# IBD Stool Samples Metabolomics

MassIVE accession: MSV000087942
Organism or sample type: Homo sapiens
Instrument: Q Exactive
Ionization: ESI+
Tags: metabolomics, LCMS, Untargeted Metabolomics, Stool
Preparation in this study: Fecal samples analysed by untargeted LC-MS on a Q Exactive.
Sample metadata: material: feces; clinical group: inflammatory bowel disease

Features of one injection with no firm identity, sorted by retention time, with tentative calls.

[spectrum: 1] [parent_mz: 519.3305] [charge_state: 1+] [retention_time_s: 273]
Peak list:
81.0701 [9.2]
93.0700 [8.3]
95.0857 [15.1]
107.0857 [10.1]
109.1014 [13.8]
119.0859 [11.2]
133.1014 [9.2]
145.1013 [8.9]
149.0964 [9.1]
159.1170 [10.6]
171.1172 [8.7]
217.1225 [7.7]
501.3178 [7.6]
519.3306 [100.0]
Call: Tentative composition C30H47O7+. A better scan would help confirm this. Confidence 0.80.
Assigned peaks: 81.0701: C6H9+; 93.0700: C7H9+; 95.0857: C7H11+; 107.0857: C8H11+; 109.1014: C8H13+; 119.0859: C9H11+; 133.1014: C10H13+; 145.1013: C11H13+; 149.0964: C10H13O+; 159.1170: C12H15+; 171.1172: C13H15+; 217.1225: C14H17O2+; 519.3306: precursor
Candidates for C30H46O7 [M+H]+, with the chance of each: Cucurbitacin F, CC(C)(O)C=CC(=O)C(C)(O)C1C(O)CC2(C)C3CC=C4C(CC(O)C(O)C4(C)C)C3(C)C(=O)CC12C 0.33; none of these 0.67

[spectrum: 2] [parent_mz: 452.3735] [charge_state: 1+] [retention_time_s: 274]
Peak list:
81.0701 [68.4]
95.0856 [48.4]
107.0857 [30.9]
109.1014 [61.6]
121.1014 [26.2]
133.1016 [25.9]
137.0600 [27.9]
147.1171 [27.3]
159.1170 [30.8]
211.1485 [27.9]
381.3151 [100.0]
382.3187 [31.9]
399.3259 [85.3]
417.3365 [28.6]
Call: Ion C27H50NO4+, likely [M+NH4]+ of C27H46O4; structure open. Class: Steroids and steroid derivatives. Confidence 0.94.
Assigned peaks: 81.0701: C6H9+; 95.0856: C7H11+; 107.0857: C8H11+; 109.1014: C8H13+; 121.1014: C9H13+; 133.1016: C10H13+; 137.0600: C8H9O2+; 147.1171: C11H15+; 159.1170: C12H15+; 211.1485: C16H19+; 381.3151: C27H41O+ (loss of H9NO3); 399.3259: C27H43O2+ (loss of 2 H2O + NH3); 417.3365: C27H45O3+ (loss of H2O + NH3)
Candidates for C27H46O4 [M+NH4]+, with the chance of each: 3alpha,7alpha,12alpha-trihydroxy-5beta-cholestan-26-al, CC(C=O)CCCC(C)C1CCC2C3C(O)CC4CC(O)CCC4(C)C3CC(O)C12C 0.12; 5-Cholestene-3beta,7alpha,12alpha,25-tetrol, CC(CCCC(C)(C)O)C1CCC2C3C(O)C=C4CC(O)CCC4(C)C3CC(O)C12C 0.04; CC(CCC(O)C(C)(C)O)C1CCC2C3C(O)CC4CC(=O)CCC4(C)C3CCC12C 0.03; none of these 0.81

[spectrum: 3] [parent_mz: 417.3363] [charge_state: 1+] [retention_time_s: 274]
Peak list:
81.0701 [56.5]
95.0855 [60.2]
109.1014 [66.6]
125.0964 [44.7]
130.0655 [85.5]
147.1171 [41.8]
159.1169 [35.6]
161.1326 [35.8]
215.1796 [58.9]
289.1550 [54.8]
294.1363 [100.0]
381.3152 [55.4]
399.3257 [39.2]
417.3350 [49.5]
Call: The ion is C27H45O3+. Confidence 0.97.
Assigned peaks: 81.0701: C6H9+; 95.0855: C7H11+; 109.1014: C8H13+; 125.0964: C8H13O+; 147.1171: C11H15+; 159.1169: C12H15+; 161.1326: C12H17+; 215.1796: C16H23+; 381.3152: C27H41O+ (loss of 2 H2O); 399.3257: C27H43O2+ (loss of H2O); 417.3350: precursor

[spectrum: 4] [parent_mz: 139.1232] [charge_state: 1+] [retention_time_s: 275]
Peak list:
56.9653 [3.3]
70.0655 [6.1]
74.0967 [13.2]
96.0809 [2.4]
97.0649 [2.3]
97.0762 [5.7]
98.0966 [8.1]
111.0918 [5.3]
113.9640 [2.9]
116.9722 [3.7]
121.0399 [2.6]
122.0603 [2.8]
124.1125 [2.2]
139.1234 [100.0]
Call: Tentative composition C8H15N2+. A better scan would help confirm this. Confidence 0.87.
Assigned peaks: 70.0655: C4H8N+ (loss of C4H7N); 74.0967: C4H12N+ (loss of C4H3N); 96.0809: C6H10N+ (loss of C2H5N); 97.0762: C5H9N2+ (loss of C3H6); 98.0966: C6H12N+ (loss of C2H3N); 111.0918: C6H11N2+ (loss of C2H4); 139.1234: precursor

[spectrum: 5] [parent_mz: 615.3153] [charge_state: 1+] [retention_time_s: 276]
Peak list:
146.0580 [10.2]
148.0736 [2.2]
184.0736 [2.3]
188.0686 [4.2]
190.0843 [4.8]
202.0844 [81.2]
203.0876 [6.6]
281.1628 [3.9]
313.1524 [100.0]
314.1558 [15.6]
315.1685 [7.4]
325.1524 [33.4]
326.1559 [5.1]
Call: Likely Urobilinogen, CCC1=C(C)C(Cc2[nH]c(Cc3[nH]c(CC4NC(=O)C(C)=C4CC)c(C)c3CCC(=O)O)c(CCC(=O)O)c2C)NC1=O (C33H44N4O6, [M+Na]+). Confidence 0.73.
Assigned peaks: 146.0580: C7H9NNaO+; 188.0686: C9H11NNaO2+; 190.0843: C9H13NNaO2+; 202.0844: C10H13NNaO2+; 313.1524: C16H22N2NaO3+; 315.1685: C16H24N2NaO3+
Candidates for C33H44N4O6 [M+Na]+, with the chance of each: Urobilinogen, CCC1=C(C)C(Cc2[nH]c(Cc3[nH]c(CC4NC(=O)C(C)=C4CC)c(C)c3CCC(=O)O)c(CCC(=O)O)c2C)NC1=O 0.73; CCC1=C(C)C(Cc2[nH]c(Cc3[nH]c(CC4NC(=O)C(CC)=C4C)c(C)c3CCC(=O)O)c(CCC(=O)O)c2C)NC1=O 0.08; none of these 0.19

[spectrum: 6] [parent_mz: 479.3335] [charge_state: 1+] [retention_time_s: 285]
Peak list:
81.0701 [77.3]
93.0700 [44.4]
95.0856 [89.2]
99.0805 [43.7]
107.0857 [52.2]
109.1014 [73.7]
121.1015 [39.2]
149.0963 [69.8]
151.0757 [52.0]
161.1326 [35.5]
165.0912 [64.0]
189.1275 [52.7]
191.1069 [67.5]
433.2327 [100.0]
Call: Low-mass fragments fit 161.1326 C12H17+, 151.0757 C9H11O2+, 149.0963 C10H13O+, 121.1015 C9H13+, 109.1014 C8H13+, 107.0857 C8H11+, 99.0805 C6H11O+, 95.0856 C7H11+, 93.0700 C7H9+, 81.0701 C6H9+. No confident formula. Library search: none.

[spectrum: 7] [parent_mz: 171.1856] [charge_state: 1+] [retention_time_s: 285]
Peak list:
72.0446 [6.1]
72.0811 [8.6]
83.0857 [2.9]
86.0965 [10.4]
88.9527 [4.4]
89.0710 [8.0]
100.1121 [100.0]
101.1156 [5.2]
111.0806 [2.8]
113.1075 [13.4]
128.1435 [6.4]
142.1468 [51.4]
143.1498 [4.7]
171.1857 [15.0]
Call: Ion C10H23N2+, likely [M+H]+ of C10H22N2; structure open. Confidence 0.89.
Assigned peaks: 72.0811: C4H10N+ (loss of C6H13N); 86.0965: C5H12N+ (loss of C5H11N); 100.1121: C6H14N+ (loss of C4H9N); 113.1075: C6H13N2+ (loss of C4H10); 128.1435: C8H18N+ (loss of C2H5N); 171.1857: precursor
Candidates for C10H22N2 [M+H]+, with the chance of each: N,N,N',N'-tetraethylethene-1,2-diamine, CCN(C=CN(CC)CC)CC 0.17; none of these 0.83

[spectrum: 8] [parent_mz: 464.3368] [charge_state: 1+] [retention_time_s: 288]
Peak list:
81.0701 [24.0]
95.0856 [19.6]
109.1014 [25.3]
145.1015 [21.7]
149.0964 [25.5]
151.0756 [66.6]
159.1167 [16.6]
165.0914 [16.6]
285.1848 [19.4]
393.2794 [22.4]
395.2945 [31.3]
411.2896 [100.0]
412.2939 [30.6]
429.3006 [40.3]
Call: Tentative composition C27H46NO5+. Confidence 0.63.
Assigned peaks: 81.0701: C6H9+; 95.0856: C7H11+; 109.1014: C8H13+; 145.1015: C11H13+; 149.0964: C10H13O+; 151.0756: C9H11O2+; 159.1167: C12H15+; 165.0914: C10H13O2+; 393.2794: C27H37O2+ (loss of H9NO3); 411.2896: C27H39O3+ (loss of 2 H2O + NH3); 429.3006: C27H41O4+ (loss of H2O + NH3)

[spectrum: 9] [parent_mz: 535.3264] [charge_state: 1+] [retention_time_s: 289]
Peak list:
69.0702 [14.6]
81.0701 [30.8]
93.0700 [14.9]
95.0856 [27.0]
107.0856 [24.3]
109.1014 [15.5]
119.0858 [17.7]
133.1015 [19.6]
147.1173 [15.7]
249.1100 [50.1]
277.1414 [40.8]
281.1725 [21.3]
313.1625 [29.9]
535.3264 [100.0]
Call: Tentative composition C30H47O8+. Confidence 0.53.
Assigned peaks: 69.0702: C5H9+; 81.0701: C6H9+; 93.0700: C7H9+; 95.0856: C7H11+; 107.0856: C8H11+; 109.1014: C8H13+; 119.0858: C9H11+; 133.1015: C10H13+; 147.1173: C11H15+; 535.3264: precursor

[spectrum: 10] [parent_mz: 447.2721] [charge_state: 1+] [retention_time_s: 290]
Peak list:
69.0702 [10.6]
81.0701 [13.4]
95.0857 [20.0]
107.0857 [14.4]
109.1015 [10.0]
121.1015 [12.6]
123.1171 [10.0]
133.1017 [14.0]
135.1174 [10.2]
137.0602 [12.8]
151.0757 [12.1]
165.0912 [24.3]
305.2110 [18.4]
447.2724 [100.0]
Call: Ion C24H40NaO6+, likely [M+Na]+ of C24H40O6; structure open. A better scan would help confirm this. Confidence 0.86.
Assigned peaks: 69.0702: C5H9+; 81.0701: C6H9+; 95.0857: C7H11+; 107.0857: C8H11+; 109.1015: C8H13+; 121.1015: C9H13+; 123.1171: C9H15+; 133.1017: C10H13+; 135.1174: C10H15+; 137.0602: C8H9O2+; 151.0757: C9H11O2+; 165.0912: C10H13O2+; 305.2110: C19H29O3+; 447.2724: precursor

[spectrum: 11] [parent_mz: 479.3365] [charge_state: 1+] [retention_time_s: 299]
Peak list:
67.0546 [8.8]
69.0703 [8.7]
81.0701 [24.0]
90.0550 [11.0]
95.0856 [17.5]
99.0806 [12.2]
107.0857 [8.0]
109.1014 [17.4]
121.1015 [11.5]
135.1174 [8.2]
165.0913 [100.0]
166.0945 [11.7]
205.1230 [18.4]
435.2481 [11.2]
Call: Ion C28H47O6+, likely [M+H]+ of C28H46O6; structure open. Confidence 0.80.
Assigned peaks: 67.0546: C5H7+; 69.0703: C5H9+; 81.0701: C6H9+; 95.0856: C7H11+; 99.0806: C6H11O+; 107.0857: C8H11+; 109.1014: C8H13+; 121.1015: C9H13+; 135.1174: C10H15+; 165.0913: C10H13O2+; 205.1230: C13H17O2+

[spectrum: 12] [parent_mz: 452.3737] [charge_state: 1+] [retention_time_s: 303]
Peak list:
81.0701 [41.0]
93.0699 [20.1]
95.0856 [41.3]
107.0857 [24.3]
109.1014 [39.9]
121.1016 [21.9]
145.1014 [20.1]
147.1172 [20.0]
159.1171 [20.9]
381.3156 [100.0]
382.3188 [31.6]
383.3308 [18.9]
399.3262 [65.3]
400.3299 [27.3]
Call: Ion C27H50NO4+, likely [M+NH4]+ of C27H46O4; structure open. Confidence 0.94.
Assigned peaks: 81.0701: C6H9+; 93.0699: C7H9+; 95.0856: C7H11+; 107.0857: C8H11+; 109.1014: C8H13+; 121.1016: C9H13+; 145.1014: C11H13+; 147.1172: C11H15+; 159.1171: C12H15+; 381.3156: C27H41O+ (loss of H9NO3); 399.3262: C27H43O2+ (loss of 2 H2O + NH3)
Candidates for C27H46O4 [M+NH4]+, with the chance of each: 3alpha,7alpha,12alpha-trihydroxy-5beta-cholestan-26-al, CC(C=O)CCCC(C)C1CCC2C3C(O)CC4CC(O)CCC4(C)C3CC(O)C12C 0.12; 5-Cholestene-3beta,7alpha,12alpha,25-tetrol, CC(CCCC(C)(C)O)C1CCC2C3C(O)C=C4CC(O)CCC4(C)C3CC(O)C12C 0.04; CC(CCC(O)C(C)(C)O)C1CCC2C3C(O)CC4CC(=O)CCC4(C)C3CCC12C 0.03; none of these 0.81

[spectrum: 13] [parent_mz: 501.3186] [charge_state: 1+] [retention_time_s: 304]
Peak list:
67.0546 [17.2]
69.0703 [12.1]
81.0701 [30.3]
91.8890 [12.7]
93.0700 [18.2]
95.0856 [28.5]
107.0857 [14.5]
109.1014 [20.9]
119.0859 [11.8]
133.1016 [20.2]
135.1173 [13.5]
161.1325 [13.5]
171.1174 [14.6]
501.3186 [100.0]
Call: Tentative composition C28H46NaO6+. This ion alone may not settle the call. Confidence 0.86.
Assigned peaks: 67.0546: C5H7+; 69.0703: C5H9+; 81.0701: C6H9+; 93.0700: C7H9+; 95.0856: C7H11+; 107.0857: C8H11+; 109.1014: C8H13+; 119.0859: C9H11+; 133.1016: C10H13+; 135.1173: C10H15+; 161.1325: C12H17+; 171.1174: C13H15+; 501.3186: precursor

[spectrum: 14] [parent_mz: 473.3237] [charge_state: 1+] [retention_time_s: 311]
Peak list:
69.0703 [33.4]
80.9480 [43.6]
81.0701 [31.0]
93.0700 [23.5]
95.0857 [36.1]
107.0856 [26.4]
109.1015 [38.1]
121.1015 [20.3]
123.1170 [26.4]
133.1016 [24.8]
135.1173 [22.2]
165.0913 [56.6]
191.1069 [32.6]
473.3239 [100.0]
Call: Low-mass fragments fit 135.1173 C10H15+, 133.1016 C10H13+, 123.1170 C9H15+, 121.1015 C9H13+, 109.1015 C8H13+, 107.0856 C8H11+, 95.0857 C7H11+, 93.0700 C7H9+, 81.0701 C6H9+, 69.0703 C5H9+. No confident formula. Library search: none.

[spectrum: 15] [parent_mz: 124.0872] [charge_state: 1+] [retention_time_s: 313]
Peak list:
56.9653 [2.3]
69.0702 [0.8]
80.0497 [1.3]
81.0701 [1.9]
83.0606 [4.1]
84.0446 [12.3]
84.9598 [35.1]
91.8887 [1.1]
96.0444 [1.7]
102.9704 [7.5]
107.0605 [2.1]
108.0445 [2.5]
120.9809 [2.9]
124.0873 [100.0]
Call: Tentative composition C6H10N3+. This spectrum alone may not be enough to confirm it.

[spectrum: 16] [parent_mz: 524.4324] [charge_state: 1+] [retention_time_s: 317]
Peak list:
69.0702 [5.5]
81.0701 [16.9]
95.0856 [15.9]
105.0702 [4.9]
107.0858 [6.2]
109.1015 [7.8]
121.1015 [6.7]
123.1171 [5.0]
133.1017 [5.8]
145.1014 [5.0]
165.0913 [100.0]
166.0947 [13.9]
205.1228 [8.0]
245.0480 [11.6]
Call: Ion C31H58NO5+, likely [M+NH4]+ of C31H54O5; structure open. Confidence 0.75.
Assigned peaks: 69.0702: C5H9+; 81.0701: C6H9+; 95.0856: C7H11+; 105.0702: C8H9+; 107.0858: C8H11+; 109.1015: C8H13+; 121.1015: C9H13+; 123.1171: C9H15+; 133.1017: C10H13+; 145.1014: C11H13+; 165.0913: C10H13O2+; 205.1228: C13H17O2+

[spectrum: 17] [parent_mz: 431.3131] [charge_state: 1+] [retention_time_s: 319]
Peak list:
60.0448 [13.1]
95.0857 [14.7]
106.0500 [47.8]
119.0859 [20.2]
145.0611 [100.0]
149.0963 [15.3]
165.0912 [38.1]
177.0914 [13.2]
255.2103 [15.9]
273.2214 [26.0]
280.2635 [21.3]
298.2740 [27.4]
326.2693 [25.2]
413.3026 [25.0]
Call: Ion C22H43N2O6+, likely [M+H]+ of C22H42N2O6; structure open. Confidence 0.88.
Assigned peaks: 60.0448: C2H6NO+; 95.0857: C7H11+; 106.0500: C3H8NO3+; 119.0859: C9H11+; 145.0611: C5H9N2O3+; 149.0963: C10H13O+; 165.0912: C10H13O2+; 177.0914: C11H13O2+; 255.2103: C19H27+; 273.2214: C19H29O+; 280.2635: C18H34NO+; 298.2740: C18H36NO2+; 326.2693: C19H36NO3+; 413.3026: C22H41N2O5+ (loss of H2O)
Candidates for C22H42N2O6 [M+H]+, with the chance of each: N-3-hydroxy-13-methyl-hexadecanoyl glycyl-serine, CC(C)CCCCCCCCCCCC(O)CC(=O)NCC(=O)NC(CO)C(=O)O 0.15; CCCCCCCCCCCCCCC(O)CC(=O)NCC(=O)NC(CO)C(=O)O (in silico) 0.05; CCCC(C)CCCCCCCCCC(O)CC(=O)NCC(=O)NC(CO)C(=O)O 0.03; none of these 0.77

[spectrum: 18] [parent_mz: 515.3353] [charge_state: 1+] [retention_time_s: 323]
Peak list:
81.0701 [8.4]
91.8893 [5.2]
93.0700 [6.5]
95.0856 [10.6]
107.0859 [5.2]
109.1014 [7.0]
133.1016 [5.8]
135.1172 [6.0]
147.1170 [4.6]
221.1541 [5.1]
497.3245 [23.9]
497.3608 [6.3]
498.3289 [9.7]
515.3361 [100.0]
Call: Ion C29H48NaO6+, likely [M+Na]+ of C29H48O6; structure open. This ion alone may not settle the call. Confidence 0.83.
Assigned peaks: 81.0701: C6H9+; 93.0700: C7H9+; 95.0856: C7H11+; 107.0859: C8H11+; 109.1014: C8H13+; 133.1016: C10H13+; 135.1172: C10H15+; 147.1170: C11H15+; 221.1541: C14H21O2+; 497.3245: C29H46NaO5+ (loss of H2O); 515.3361: precursor

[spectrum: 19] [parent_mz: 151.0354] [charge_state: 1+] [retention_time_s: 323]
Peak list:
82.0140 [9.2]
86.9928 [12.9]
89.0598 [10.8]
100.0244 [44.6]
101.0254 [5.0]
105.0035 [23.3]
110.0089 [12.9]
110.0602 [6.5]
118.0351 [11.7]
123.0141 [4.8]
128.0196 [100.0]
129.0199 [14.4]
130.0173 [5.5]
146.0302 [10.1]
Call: Reads as magnesium adduct ion (MgC5H7N2O2+). Confidence 0.79.

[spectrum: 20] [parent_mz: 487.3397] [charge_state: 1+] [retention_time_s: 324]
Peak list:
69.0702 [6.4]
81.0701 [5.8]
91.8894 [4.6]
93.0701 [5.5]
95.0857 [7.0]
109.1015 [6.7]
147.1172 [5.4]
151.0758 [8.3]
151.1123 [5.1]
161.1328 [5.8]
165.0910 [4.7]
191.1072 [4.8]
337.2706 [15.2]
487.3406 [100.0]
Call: Low-mass fragments fit 161.1328 C12H17+, 151.1123 C10H15O+, 151.0758 C9H11O2+, 147.1172 C11H15+, 109.1015 C8H13+, 95.0857 C7H11+, 93.0701 C7H9+, 81.0701 C6H9+, 69.0702 C5H9+. Tentative formulas, best first: C25H47N2O7+ (score 0.08, explains 95%). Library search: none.

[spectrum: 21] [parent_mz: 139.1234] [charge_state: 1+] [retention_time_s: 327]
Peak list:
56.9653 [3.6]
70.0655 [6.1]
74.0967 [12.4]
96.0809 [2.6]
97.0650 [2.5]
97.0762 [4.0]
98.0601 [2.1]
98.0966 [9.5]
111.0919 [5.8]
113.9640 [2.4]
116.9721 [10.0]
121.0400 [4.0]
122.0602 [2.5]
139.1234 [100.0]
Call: Tentative composition C8H15N2+. This spectrum alone may not be enough to confirm it. Confidence 0.73.
Assigned peaks: 70.0655: C4H8N+ (loss of C4H7N); 74.0967: C4H12N+ (loss of C4H3N); 96.0809: C6H10N+ (loss of C2H5N); 97.0762: C5H9N2+ (loss of C3H6); 98.0966: C6H12N+ (loss of C2H3N); 111.0919: C6H11N2+ (loss of C2H4); 139.1234: precursor

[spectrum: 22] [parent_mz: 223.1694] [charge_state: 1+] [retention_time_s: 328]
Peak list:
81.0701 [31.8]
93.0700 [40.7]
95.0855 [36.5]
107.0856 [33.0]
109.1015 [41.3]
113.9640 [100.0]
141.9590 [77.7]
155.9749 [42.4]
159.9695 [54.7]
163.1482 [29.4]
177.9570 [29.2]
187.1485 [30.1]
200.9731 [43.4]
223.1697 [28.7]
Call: Tentative composition C14H23O2+.

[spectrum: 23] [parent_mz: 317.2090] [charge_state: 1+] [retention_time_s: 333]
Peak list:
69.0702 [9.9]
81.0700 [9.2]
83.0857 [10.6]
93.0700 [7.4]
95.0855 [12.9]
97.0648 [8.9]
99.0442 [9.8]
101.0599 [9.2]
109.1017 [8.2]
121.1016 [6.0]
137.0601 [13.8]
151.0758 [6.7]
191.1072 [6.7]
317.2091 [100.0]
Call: Ion C18H30NaO3+, likely [M+Na]+ of C18H30O3; structure open. A better scan would help confirm this. Confidence 0.75.
Assigned peaks: 69.0702: C5H9+; 81.0700: C6H9+; 83.0857: C6H11+; 93.0700: C7H9+; 95.0855: C7H11+; 97.0648: C6H9O+; 99.0442: C5H7O2+; 101.0599: C5H9O2+; 109.1017: C8H13+; 121.1016: C9H13+; 137.0601: C8H9O2+; 151.0758: C9H11O2+; 191.1072: C12H15O2+; 317.2091: precursor

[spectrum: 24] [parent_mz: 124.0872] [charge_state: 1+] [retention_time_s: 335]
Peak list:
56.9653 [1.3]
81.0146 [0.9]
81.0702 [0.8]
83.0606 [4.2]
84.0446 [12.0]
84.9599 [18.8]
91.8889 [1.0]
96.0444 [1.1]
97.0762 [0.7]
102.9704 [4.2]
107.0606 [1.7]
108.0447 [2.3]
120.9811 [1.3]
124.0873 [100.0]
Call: Tentative composition C6H10N3+. This spectrum alone may not be enough to confirm it.

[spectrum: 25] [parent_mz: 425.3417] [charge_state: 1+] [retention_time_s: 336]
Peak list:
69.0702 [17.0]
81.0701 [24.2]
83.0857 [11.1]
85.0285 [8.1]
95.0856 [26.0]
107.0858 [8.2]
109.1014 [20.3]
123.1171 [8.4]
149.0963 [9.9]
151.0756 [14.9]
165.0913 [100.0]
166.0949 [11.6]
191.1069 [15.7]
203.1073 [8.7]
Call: [M+H]+ of C29H44O2; best candidate, uncertain: alpha-Tocotrienol, CC(C)=CCCC(C)=CCCC(C)=CCCC1(C)CCc2c(C)c(O)c(C)c(C)c2O1. Class: Prenol lipids. Confidence 0.64.
Assigned peaks: 69.0702: C5H9+; 81.0701: C6H9+; 83.0857: C6H11+; 85.0285: C4H5O2+; 95.0856: C7H11+; 107.0858: C8H11+; 109.1014: C8H13+; 123.1171: C9H15+; 149.0963: C10H13O+; 151.0756: C9H11O2+; 165.0913: C10H13O2+; 191.1069: C12H15O2+; 203.1073: C13H15O2+
Candidates for C29H44O2 [M+H]+, with the chance of each: alpha-Tocotrienol, CC(C)=CCCC(C)=CCCC(C)=CCCC1(C)CCc2c(C)c(O)c(C)c(C)c2O1 0.64; C=CC(=C(C)CCC=C(C)CCCC(C)C)C1(C)CCc2c(C)c(O)c(C)c(C)c2O1 0.03; none of these 0.33

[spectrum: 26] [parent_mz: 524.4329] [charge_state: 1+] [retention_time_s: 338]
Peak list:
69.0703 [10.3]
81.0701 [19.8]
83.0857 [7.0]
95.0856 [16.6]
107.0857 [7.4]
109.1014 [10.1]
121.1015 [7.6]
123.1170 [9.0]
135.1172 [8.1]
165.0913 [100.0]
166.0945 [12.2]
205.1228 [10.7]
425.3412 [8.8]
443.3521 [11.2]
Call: Ion C31H58NO5+, likely [M+NH4]+ of C31H54O5; structure open. Confidence 0.78.
Assigned peaks: 69.0703: C5H9+; 81.0701: C6H9+; 83.0857: C6H11+; 95.0856: C7H11+; 107.0857: C8H11+; 109.1014: C8H13+; 121.1015: C9H13+; 123.1170: C9H15+; 135.1172: C10H15+; 165.0913: C10H13O2+; 205.1228: C13H17O2+; 425.3412: C29H45O2+ (loss of C2H13NO3); 443.3521: C29H47O3+ (loss of C2H11NO2)

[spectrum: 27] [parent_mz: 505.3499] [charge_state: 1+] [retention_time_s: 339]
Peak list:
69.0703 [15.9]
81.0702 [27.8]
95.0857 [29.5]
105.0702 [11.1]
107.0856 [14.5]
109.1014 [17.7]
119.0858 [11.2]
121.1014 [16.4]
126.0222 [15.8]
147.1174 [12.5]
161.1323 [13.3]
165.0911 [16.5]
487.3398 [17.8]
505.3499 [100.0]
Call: Losses from the precursor: H2O to 487.3398. Low-mass fragments fit 161.1323 C12H17+, 147.1174 C11H15+, 121.1014 C9H13+, 119.0858 C9H11+, 109.1014 C8H13+, 107.0856 C8H11+, 105.0702 C8H9+, 95.0857 C7H11+, 81.0702 C6H9+, 69.0703 C5H9+. No confident formula. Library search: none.

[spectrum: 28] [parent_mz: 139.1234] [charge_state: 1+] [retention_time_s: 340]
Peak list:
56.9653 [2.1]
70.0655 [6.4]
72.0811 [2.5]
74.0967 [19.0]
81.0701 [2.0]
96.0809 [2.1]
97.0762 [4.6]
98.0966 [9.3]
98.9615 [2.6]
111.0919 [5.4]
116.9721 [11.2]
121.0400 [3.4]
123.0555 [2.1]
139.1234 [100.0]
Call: Tentative composition C8H15N2+. A better scan would help confirm this. Confidence 0.70.
Assigned peaks: 70.0655: C4H8N+ (loss of C4H7N); 72.0811: C4H10N+ (loss of C4H5N); 74.0967: C4H12N+ (loss of C4H3N); 81.0701: C6H9+ (loss of C2H6N2); 96.0809: C6H10N+ (loss of C2H5N); 97.0762: C5H9N2+ (loss of C3H6); 98.0966: C6H12N+ (loss of C2H3N); 111.0919: C6H11N2+ (loss of C2H4); 139.1234: precursor

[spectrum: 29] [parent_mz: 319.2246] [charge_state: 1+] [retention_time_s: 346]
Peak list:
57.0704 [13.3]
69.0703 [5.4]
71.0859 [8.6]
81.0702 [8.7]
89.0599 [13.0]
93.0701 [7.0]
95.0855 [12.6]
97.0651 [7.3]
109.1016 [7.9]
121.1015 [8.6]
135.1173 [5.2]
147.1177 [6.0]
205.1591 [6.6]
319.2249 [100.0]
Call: Tentative composition C18H32NaO3+. This ion alone may not settle the call. Confidence 0.58.
Assigned peaks: 57.0704: C4H9+; 69.0703: C5H9+; 71.0859: C5H11+; 81.0702: C6H9+; 93.0701: C7H9+; 95.0855: C7H11+; 97.0651: C6H9O+; 109.1016: C8H13+; 121.1015: C9H13+; 135.1173: C10H15+; 147.1177: C11H15+; 205.1591: C14H21O+; 319.2249: precursor
